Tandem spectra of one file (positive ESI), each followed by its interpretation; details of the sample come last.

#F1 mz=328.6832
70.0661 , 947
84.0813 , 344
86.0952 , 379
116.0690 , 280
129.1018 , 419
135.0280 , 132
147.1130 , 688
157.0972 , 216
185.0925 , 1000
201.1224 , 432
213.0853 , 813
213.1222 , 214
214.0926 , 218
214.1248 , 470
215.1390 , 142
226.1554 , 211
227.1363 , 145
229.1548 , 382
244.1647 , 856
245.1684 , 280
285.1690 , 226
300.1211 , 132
Small ions: 86.0952 C5H12N+, 84.0813 C5H10N+. Eluted at 2.0 min.

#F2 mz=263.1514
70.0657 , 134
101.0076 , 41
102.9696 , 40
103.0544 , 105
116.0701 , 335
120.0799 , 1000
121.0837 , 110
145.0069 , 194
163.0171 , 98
Small ions: 120.0799 C8H10N+, 116.0701 C5H10NO2+, 103.0544 C8H7+, 70.0657 C4H8N+. Eluted at 2.0 min.

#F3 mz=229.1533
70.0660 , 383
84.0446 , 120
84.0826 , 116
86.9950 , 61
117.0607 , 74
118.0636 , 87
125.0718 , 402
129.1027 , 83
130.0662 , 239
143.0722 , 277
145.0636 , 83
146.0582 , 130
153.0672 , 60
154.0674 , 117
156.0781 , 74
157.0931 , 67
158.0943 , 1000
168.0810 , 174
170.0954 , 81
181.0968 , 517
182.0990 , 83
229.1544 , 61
Composition C11H21N2O3+; not identified further. This scan alone may not settle the call. Eluted at 2.0 min.

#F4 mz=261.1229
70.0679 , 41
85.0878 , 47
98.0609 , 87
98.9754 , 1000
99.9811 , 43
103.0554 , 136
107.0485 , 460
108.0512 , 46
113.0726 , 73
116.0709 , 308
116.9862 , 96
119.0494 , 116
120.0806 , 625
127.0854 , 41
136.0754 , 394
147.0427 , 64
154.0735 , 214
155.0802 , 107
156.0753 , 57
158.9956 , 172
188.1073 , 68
Likely cyclo(tyrosyl-prolyl), O=C1NC(Cc2ccc(O)cc2)C(=O)N2CCCC12 or a close isomer (C14H16N2O3, [M+H]+). Estimated probability 0.84. Eluted at 2.0 min.
Annotated peaks: 107.0485 C7H7O+; 116.0709 C5H10NO2+; 119.0494 C8H7O+; 120.0806 C8H10N+; 127.0854 C6H11N2O+; 136.0754 C8H10NO+; 147.0427 C9H7O2+; 154.0735 C7H10N2O2+•; 155.0802 C7H11N2O2+; 188.1073 C12H14NO+ (C2H3NO2 lost)
Chance of each structure for C14H16N2O3 [M+H]+: 0.84 cyclo(tyrosyl-prolyl), O=C1NC(Cc2ccc(O)cc2)C(=O)N2CCCC12; 0.05 O=C1NC2CCCN(C2=O)C1Cc1ccc(O)cc1; 0.11 not listed

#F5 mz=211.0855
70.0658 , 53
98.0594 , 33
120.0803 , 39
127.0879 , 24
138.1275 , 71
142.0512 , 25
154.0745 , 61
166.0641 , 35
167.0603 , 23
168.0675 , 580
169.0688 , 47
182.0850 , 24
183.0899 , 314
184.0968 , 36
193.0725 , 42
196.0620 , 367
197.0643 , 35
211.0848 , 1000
[M+H]+ of C13H10N2O, probably Pyocyanin, C[n+]1c2ccccc2nc2c([O-])cccc21. Likely class: Diazanaphthalenes. Estimated probability 0.87. Eluted at 2.1 min.
Annotated peaks: 166.0641 C12H8N+ (CH3NO lost); 167.0603 C11H7N2+ (C2H4O lost); 168.0675 C11H8N2+•; 183.0899 C12H11N2+ (CO lost); 196.0620 C12H8N2O+•; 211.0848 precursor
Chance of each structure for C13H10N2O [M+H]+: 0.87 Pyocyanin, C[n+]1c2ccccc2nc2c([O-])cccc21; 0.13 not listed

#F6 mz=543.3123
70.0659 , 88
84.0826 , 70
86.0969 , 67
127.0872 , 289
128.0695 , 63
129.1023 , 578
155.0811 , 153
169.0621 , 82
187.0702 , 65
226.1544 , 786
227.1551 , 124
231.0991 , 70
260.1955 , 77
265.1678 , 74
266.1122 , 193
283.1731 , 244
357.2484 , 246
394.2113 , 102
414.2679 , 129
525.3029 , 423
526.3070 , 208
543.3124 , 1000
Losses from the precursor: H2O to 525.3029. Small ions: 155.0811 C7H11N2O2+, 129.1023 C6H13N2O+, 86.0969 C5H12N+. Candidate ion formulas, none certain: C24H43N6O8+, score 0.19. Eluted at 2.1 min.

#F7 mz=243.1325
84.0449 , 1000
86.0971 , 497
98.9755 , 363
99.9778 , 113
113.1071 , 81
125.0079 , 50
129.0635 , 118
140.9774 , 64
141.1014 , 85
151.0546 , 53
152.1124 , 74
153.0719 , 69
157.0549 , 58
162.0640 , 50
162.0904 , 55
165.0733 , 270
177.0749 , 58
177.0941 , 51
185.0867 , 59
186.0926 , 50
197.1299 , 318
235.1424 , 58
C11H19N2O4+; most likely C11H18N2O4 as [M+H]+. No structure assigned. Likely class: Carboxylic acids and derivatives. Estimated probability 0.76. Eluted at 2.2 min.
Annotated peaks: 84.0449 C4H6NO+; 86.0971 C5H12N+; 113.1071 C6H13N2+; 141.1014 C7H13N2O+; 162.0904 C10H12NO+ (CH7NO3 lost)

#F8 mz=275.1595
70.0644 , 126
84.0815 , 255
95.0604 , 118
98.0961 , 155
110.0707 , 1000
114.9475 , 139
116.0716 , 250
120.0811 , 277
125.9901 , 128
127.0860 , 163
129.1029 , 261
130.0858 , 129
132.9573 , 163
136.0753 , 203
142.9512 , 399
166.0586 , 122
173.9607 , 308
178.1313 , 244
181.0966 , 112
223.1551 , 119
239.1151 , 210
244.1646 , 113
Losses from the precursor: C6H10O4 to 129.1029. Small ions: 130.0858 C6H12NO2+, 120.0811 C8H10N+, 110.0707 C5H8N3+, 98.0961 C6H12N+, 95.0604 C5H7N2+, 70.0644 C4H8N+. Eluted at 2.2 min.

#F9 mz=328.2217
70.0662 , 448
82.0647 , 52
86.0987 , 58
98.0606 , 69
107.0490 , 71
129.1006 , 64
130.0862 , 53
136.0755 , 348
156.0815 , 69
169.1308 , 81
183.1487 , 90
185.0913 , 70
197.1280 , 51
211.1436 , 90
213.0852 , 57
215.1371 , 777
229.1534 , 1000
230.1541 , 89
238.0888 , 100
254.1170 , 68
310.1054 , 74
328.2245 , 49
Tentatively CCC(C)C(NC(=O)C1CCCN1C(=O)C(N)C(C)C)C(=O)O or a related isomer (C16H29N3O4, [M+H]+). Estimated probability 0.52. Eluted at 2.3 min.
Annotated peaks: 82.0647 C5H8N+; 98.0606 C5H8NO+; 107.0490 C7H7O+; 130.0862 C6H12NO2+; 136.0755 C8H10NO+; 183.1487 C10H19N2O+; 185.0913 C8H13N2O3+; 197.1280 C10H17N2O2+; 211.1436 C11H19N2O2+; 213.0852 C9H13N2O4+; 215.1371 C10H19N2O3+; 229.1534 C11H21N2O3+ (C5H9NO lost); 328.2245 precursor
Chance of each structure for C16H29N3O4 [M+H]+: 0.32 CCC(C)C(NC(=O)C1CCCN1C(=O)C(N)C(C)C)C(=O)O; 0.21 Diprotin B, CC(C)CC(NC(=O)C1CCCN1C(=O)C(N)C(C)C)C(=O)O; 0.04 Ile-Pro-Val, CCC(C)C(N)C(=O)N1CCCC1C(=O)NC(C(=O)O)C(C)C; 0.43 not listed

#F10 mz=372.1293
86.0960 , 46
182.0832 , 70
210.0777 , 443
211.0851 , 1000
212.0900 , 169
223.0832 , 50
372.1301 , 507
Losses from the precursor: C6H10O5 to 210.0777. Eluted at 2.3 min.

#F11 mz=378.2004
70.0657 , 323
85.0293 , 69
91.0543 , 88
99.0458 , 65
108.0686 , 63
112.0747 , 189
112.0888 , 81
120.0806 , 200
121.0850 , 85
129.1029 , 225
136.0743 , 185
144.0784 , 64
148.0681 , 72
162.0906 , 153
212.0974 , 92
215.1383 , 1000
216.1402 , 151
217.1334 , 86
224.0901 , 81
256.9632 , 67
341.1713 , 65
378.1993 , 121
Tentatively Tyr-Pro-Val, CC(C)C(NC(=O)C1CCCN1C(=O)C(N)Cc1ccc(O)cc1)C(=O)O or a related isomer (C19H27N3O5, [M+H]+). Likely class: Carboxylic acids and derivatives. Estimated probability 0.50. Eluted at 2.3 min.
Annotated peaks: 70.0657 C4H8N+; 91.0543 C7H7+; 112.0747 C6H10NO+; 120.0806 C8H10N+; 136.0743 C8H10NO+; 162.0906 C10H12NO+; 215.1383 C10H19N2O3+; 217.1334 C13H17N2O+; 224.0901 C11H14NO4+; 378.1993 precursor
Chance of each structure for C19H27N3O5 [M+H]+: 0.40 Tyr-Pro-Val, CC(C)C(NC(=O)C1CCCN1C(=O)C(N)Cc1ccc(O)cc1)C(=O)O; 0.06 Pro-Tyr-Val, CC(C)C(NC(=O)C(Cc1ccc(O)cc1)NC(=O)C1CCCN1)C(=O)O; 0.54 not listed

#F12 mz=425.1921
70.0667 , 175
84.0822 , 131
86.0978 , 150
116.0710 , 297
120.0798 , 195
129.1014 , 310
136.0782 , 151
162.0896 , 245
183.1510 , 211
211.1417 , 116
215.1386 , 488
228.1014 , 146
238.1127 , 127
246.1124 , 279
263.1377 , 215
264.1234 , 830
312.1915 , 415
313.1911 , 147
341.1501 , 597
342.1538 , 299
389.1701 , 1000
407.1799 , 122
Tentative composition C20H29N2O8+. Estimated probability 0.72. Eluted at 2.4 min.
Annotated peaks: 116.0710 C5H10NO2+; 120.0798 C8H10N+; 129.1014 C6H13N2O+; 215.1386 C10H19N2O3+; 228.1014 C14H14NO2+; 246.1124 C14H16NO3+; 263.1377 C14H19N2O3+; 264.1234 C14H18NO4+; 312.1915 C17H28O5+•; 313.1911 C19H25N2O2+; 341.1501 C19H21N2O4+ (CH8O4 lost); 342.1538 C16H24NO7+ (C4H5NO lost); 389.1701 C20H25N2O6+ (2 H2O lost); 407.1799 C20H27N2O7+ (H2O lost)
Chance of each structure for C20H28N2O8 [M+H]+: 0.17 O=C(CNC(Cc1ccccc1)C(=O)N1CCCC1C(=O)O)C(O)C(O)C(O)CO (in silico); 0.83 not listed

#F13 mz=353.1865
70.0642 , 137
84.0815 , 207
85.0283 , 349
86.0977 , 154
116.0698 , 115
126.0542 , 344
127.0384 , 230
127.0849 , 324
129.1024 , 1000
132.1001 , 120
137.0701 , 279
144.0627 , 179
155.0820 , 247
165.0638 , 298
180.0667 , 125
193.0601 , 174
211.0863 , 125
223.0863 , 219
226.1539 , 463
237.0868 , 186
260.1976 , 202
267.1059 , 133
Small ions: 129.1024 C6H13N2O+, 116.0698 C5H10NO2+, 85.0283 C4H5O2+, 70.0642 C4H8N+. Eluted at 2.4 min.

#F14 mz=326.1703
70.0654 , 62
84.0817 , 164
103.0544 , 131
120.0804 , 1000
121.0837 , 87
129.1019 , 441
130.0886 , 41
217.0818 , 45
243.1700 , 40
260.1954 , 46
Small ions: 129.1019 C6H13N2O+, 120.0804 C8H10N+, 103.0544 C8H7+, 70.0654 C4H8N+. Candidate ion formulas, none certain: C15H24N3O5+, score 0.36. Eluted at 2.5 min.

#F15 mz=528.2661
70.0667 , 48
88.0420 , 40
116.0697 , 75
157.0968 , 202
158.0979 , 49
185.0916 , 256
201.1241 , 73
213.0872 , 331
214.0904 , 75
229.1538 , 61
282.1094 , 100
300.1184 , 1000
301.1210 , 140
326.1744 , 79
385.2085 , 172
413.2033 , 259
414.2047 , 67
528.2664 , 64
C23H38N5O9+; most likely C23H37N5O9 as [M+H]+. No structure assigned. Estimated probability 0.79. Eluted at 2.5 min.
Annotated peaks: 116.0697 C5H10NO2+; 157.0968 C7H13N2O2+; 185.0916 C8H13N2O3+; 213.0872 C9H13N2O4+; 229.1538 C11H21N2O3+; 300.1184 C12H18N3O6+; 326.1744 C20H24NO3+; 528.2664 precursor

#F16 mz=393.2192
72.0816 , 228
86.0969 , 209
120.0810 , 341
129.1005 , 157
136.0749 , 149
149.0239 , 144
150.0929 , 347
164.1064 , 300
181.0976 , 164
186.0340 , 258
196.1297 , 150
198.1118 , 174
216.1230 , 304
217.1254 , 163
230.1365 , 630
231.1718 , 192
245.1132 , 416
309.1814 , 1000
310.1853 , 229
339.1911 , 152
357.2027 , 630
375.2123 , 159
Small ions: 164.1064 C10H14NO+, 120.0810 C8H10N+, 86.0969 C5H12N+. Eluted at 2.5 min.

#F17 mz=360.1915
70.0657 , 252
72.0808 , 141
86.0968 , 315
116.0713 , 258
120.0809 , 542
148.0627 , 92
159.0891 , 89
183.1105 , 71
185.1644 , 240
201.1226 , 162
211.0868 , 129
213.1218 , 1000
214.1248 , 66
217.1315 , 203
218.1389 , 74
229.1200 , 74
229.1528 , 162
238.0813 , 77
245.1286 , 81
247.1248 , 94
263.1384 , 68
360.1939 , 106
Tentative composition C19H26N3O4+. This scan alone may not settle the call. Estimated probability 0.72. Eluted at 2.6 min.
Annotated peaks: 70.0657 C4H8N+; 72.0808 C4H10N+; 86.0968 C5H12N+; 120.0809 C8H10N+; 185.1644 C10H21N2O+; 201.1226 C9H17N2O3+; 211.0868 C13H11N2O+; 213.1218 C10H17N2O3+; 217.1315 C13H17N2O+; 218.1389 C10H20NO4+; 229.1528 C11H21N2O3+; 238.0813 C10H12N3O4+; 245.1286 C14H17N2O2+; 263.1384 C14H19N2O3+ (C5H7NO lost); 360.1939 precursor
Chance of each structure for C19H25N3O4 [M+H]+: 0.25 Phe-Pro-Pro, NC(Cc1ccccc1)C(=O)N1CCCC1C(=O)N1CCCC1C(=O)O; 0.12 Pro-Phe-Pro, O=C(NC(Cc1ccccc1)C(=O)N1CCCC1C(=O)O)C1CCCN1; 0.63 not listed

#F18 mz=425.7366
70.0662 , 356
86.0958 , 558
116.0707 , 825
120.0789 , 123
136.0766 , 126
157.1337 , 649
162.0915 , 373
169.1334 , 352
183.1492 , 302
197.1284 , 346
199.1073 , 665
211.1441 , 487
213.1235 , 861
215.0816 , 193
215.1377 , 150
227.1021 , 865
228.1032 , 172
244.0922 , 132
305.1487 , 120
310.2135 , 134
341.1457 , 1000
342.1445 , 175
Small ions: 169.1334 C9H17N2O+, 157.1337 C8H17N2O+, 116.0707 C5H10NO2+, 86.0958 C5H12N+. Eluted at 2.7 min.

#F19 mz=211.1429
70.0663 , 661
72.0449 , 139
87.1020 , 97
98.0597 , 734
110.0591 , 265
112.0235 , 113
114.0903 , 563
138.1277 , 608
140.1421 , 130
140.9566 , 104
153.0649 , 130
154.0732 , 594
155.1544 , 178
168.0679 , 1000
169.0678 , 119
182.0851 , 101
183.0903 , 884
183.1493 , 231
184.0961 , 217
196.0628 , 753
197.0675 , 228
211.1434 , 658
Composition C11H19N2O2+; not identified further. Eluted at 2.7 min.

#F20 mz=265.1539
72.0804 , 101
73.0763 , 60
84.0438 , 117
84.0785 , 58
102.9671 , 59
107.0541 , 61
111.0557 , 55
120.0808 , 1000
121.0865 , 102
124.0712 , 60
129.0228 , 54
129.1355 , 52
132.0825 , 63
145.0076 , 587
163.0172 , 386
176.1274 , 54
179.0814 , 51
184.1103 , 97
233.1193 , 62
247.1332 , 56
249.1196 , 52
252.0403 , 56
C14H21N2O3+; most likely C14H20N2O3 as [M+H]+. No structure assigned. Estimated probability 0.80. Eluted at 2.7 min.
Annotated peaks: 72.0804 C4H10N+; 73.0763 C3H9N2+; 84.0438 C4H6NO+; 111.0557 C5H7N2O+; 120.0808 C8H10N+; 176.1274 C8H18NO3+ (C6H3N lost); 179.0814 C9H11N2O2+ (C5H10O lost)
Chance of each structure for C14H20N2O3 [M+H]+: 0.15 Phenylalanylvaline, CC(C)C(NC(=O)C(N)Cc1ccccc1)C(=O)O; 0.85 not listed

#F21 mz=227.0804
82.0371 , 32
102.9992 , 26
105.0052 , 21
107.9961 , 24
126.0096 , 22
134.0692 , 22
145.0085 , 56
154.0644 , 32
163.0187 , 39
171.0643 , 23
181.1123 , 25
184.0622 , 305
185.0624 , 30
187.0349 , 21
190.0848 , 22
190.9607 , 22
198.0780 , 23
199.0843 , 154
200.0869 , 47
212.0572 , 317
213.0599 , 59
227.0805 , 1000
C13H11N2O2+; most likely C13H10N2O2 as [M+H]+. No structure assigned. This scan alone may not settle the call. Estimated probability 0.70. Eluted at 2.8 min.
Annotated peaks: 154.0644 C11H8N+ (C2H3NO2 lost); 184.0622 C11H8N2O+•; 212.0572 C12H8N2O2+•; 227.0805 precursor

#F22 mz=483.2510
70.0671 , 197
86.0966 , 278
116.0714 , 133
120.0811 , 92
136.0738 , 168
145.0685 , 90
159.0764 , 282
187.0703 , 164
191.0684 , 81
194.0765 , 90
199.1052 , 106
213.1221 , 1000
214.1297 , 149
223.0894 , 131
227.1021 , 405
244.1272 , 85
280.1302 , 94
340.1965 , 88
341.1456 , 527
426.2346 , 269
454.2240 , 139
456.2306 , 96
Small ions: 120.0811 C8H10N+, 86.0966 C5H12N+. Eluted at 2.8 min.

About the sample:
Sample origin: Pseudomonas aeruginosa
Mass spectrometer: impact
Preparation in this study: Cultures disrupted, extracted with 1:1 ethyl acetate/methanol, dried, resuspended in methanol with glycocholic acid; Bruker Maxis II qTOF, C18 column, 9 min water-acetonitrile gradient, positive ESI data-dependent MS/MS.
This injection: porcine gastric mucin % w/v: 1; strain: PAO1; medium: Cordwell artificial sputum medium; time: 72 h; setting: static 24-well plate, 37 C
Project: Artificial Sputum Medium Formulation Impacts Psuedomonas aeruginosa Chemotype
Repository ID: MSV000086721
